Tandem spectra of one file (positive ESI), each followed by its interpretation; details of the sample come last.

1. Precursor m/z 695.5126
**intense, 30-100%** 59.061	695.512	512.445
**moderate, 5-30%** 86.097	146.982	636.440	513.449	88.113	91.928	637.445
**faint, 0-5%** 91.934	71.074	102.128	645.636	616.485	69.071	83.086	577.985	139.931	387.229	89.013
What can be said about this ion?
Ion C37H73N2NaO6P+, likely [M+Na]+ of C37H73N2O6P; structure open. Confidence 0.79. RT 8.4 min.
Peak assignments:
59.061 = C2H7N2+
86.097 = C5H12N+
88.113 = C5H14N+
636.440 = C34H64NNaO6P+
695.512 = precursor

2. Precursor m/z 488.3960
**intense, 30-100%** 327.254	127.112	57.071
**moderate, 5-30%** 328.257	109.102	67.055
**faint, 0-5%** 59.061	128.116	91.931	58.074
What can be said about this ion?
Best ion formula, uncertain: C27H54NO6+. RT 8.4 min.
Peak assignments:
57.071 = C4H9+
67.055 = C5H7+
109.102 = C8H13+
127.112 = C8H15O+
327.254 = C19H35O4+

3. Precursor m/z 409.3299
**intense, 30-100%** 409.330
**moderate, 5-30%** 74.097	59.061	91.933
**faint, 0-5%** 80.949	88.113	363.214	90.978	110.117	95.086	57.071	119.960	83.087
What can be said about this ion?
By mass alone: 88.113 C5H14N+, 83.087 C6H11+, 74.097 C4H12N+, 59.061 C2H7N2+, 57.071 C4H9+. RT 8.4 min.

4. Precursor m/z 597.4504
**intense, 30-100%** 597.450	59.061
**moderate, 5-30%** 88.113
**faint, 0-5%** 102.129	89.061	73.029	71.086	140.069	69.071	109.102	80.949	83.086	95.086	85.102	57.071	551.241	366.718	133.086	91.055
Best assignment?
Best ion formula, uncertain: C36H62NaO5+. Another ion of the same compound would help confirm this. RT 8.5 min.

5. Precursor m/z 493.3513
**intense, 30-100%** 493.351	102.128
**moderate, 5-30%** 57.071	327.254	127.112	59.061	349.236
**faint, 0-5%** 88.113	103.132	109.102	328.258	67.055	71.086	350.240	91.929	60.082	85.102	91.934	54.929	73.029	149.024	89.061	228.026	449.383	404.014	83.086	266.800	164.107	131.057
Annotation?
The ion is C27H50NaO6+. Confidence 0.99. RT 8.5 min.
Peak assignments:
57.071 = C4H9+
67.055 = C5H7+
71.086 = C5H11+
109.102 = C8H13+
127.112 = C8H15O+
349.236 = C19H34NaO4+
493.351 = precursor

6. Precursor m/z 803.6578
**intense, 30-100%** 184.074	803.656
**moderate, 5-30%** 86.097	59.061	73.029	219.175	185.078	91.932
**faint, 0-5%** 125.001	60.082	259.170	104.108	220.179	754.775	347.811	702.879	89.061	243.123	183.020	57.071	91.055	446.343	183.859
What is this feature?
By mass alone: 86.097 C5H12N+, 73.029 C3H5O2+, 59.061 C2H7N2+. RT 8.5 min.

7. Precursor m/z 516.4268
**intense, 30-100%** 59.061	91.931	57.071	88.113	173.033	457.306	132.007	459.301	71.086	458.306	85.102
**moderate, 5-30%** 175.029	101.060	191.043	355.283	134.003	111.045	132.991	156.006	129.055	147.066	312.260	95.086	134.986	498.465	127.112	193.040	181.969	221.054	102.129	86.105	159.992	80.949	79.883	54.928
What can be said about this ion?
The ion is C29H58NO6+. A better scan would help confirm this. RT 8.5 min.

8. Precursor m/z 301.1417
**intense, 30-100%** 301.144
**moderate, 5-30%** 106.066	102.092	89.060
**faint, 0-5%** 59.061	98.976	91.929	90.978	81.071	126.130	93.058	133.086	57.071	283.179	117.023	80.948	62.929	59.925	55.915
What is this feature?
By mass alone: 126.130 C8H16N+, 89.060 C4H9O2+, 81.071 C6H9+, 59.061 C2H7N2+, 57.071 C4H9+. Possible markers: 89.060 (polyethylene glycol unit). RT 8.5 min.

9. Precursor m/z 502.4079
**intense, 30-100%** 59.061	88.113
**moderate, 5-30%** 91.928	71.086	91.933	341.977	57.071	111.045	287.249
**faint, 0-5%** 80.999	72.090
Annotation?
By mass alone: 88.113 C5H14N+, 71.086 C5H11+, 59.061 C2H7N2+, 57.071 C4H9+. RT 8.5 min.

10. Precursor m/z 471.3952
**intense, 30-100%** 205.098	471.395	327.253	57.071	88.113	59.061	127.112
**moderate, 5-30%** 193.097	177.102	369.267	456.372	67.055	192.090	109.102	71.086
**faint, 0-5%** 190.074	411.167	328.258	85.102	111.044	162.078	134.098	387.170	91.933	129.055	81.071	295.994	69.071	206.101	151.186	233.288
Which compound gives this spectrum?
By mass alone: 109.102 C8H13+, 88.113 C5H14N+, 71.086 C5H11+, 67.055 C5H7+, 59.061 C2H7N2+, 57.071 C4H9+. RT 8.5 min.

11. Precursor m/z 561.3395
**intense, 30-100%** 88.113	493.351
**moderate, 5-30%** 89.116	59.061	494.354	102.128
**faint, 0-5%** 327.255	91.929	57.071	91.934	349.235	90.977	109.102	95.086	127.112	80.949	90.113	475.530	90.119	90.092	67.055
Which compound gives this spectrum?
By mass alone: 102.128 C6H16N+, 88.113 C5H14N+, 59.061 C2H7N2+. RT 8.6 min.

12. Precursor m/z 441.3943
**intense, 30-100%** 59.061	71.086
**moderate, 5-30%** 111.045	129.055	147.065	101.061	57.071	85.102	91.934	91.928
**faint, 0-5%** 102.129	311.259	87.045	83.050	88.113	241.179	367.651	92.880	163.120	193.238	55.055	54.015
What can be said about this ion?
Ion C27H53O4+, likely [M+H]+ of C27H52O4; structure open. Class: Fatty Acyls. Confidence 0.90. RT 8.6 min.
Peak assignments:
57.071 = C4H9+
71.086 = C5H11+
85.102 = C6H13+
101.061 = C5H9O2+
111.045 = C6H7O2+
129.055 = C6H9O3+
147.065 = C6H11O4+
Candidates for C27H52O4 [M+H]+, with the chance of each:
CCCCCCCCCCCCCOC(=O)CCCCC(=O)OCCCCCCCC (in silico): 0.14
something else: 0.86

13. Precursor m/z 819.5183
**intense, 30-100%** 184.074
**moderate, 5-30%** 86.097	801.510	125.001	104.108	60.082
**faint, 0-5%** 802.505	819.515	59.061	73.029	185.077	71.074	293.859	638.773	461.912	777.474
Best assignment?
Losses from the precursor: H2O to 801.510. By mass alone: 104.108 C5H14NO+, 86.097 C5H12N+, 60.082 C3H10N+. RT 8.6 min.

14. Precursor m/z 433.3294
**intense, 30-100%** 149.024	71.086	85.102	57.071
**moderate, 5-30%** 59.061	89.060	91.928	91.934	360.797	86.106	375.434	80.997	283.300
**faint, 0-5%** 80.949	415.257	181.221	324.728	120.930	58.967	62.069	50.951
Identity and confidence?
Ion C27H45O4+, likely [M+H]+ of C27H44O4; structure open. Class: Benzene and substituted derivatives. Confidence 0.89. RT 8.6 min.
Peak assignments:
57.071 = C4H9+
71.086 = C5H11+
80.997 = C4HO2+
85.102 = C6H13+
149.024 = C8H5O3+
283.300 = C19H39O+
Candidates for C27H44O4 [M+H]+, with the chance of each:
CC(C)CCCCCCCOC(=O)c1ccccc1C(=O)OCCCCCCC(C)C: 0.14
2-O-decyl 1-O-nonyl benzene-1,2-dicarboxylate, CCCCCCCCCCOC(=O)c1ccccc1C(=O)OCCCCCCCCC: 0.09
something else: 0.77

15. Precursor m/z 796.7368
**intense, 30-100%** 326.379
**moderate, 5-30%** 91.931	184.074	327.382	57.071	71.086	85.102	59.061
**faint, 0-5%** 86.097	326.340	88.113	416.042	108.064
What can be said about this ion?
By mass alone: 85.102 C6H13+, 71.086 C5H11+, 59.061 C2H7N2+, 57.071 C4H9+. RT 8.6 min.

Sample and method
MS platform: Q-Exactive
Preparation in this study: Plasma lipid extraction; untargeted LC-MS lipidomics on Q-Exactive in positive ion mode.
Run type: pooled QC
Project: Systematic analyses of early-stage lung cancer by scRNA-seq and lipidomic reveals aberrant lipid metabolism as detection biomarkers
